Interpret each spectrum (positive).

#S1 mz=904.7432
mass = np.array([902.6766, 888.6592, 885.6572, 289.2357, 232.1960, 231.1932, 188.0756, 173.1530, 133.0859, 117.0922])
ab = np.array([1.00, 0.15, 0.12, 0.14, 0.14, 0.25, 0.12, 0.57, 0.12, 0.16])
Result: Tentative composition C58H98NO6+. This scan alone may not settle the call. Retention 7.9 min.

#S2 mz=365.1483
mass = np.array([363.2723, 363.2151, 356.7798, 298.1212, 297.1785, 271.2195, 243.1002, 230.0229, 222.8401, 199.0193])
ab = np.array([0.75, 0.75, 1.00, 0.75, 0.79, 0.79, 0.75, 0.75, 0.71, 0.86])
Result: Tentative composition C19H22N2NaO4+. Another ion of the same compound would help confirm this. Retention 6.9 min.

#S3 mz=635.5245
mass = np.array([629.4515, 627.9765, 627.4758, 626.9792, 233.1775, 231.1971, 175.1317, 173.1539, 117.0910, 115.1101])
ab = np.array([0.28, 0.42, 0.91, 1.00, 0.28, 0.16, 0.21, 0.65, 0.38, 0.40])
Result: Tentative composition C39H71O6+. This scan alone may not settle the call. Retention 9.0 min.

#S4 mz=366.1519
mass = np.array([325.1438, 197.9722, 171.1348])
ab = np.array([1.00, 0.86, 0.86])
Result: Tentative composition C16H25NNaO7+. Another ion of the same compound would help confirm this. Retention 9.5 min.

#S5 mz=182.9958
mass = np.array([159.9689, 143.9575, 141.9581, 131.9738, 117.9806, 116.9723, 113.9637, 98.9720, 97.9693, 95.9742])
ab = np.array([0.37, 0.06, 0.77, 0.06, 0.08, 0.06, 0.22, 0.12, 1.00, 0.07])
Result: Reads as inorganic or metal-containing ion. Retention 10.0 min.

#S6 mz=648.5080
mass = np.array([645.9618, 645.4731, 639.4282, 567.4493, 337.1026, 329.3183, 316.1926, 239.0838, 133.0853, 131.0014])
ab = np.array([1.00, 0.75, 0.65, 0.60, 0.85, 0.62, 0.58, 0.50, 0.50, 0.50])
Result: Tentative composition C35H72N2O6P+. The selected precursor is its M+1 isotope peak. Retention 7.6 min.

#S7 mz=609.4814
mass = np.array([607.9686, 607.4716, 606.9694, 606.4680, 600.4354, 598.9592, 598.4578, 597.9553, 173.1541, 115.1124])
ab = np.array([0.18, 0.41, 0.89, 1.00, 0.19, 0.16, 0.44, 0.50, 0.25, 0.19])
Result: Tentative composition C35H65N2O6+. Another ion of the same compound would help confirm this. Retention 8.9 min.

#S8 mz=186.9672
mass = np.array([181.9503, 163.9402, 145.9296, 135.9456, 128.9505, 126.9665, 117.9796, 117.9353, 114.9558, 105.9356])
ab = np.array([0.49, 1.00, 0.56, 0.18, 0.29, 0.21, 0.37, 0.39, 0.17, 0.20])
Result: Reads as inorganic or metal-containing ion. Retention 10.0 min.

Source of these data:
Organism: Homo sapiens
Mass spectrometer: maXis
Sample: material: skin swab
Project: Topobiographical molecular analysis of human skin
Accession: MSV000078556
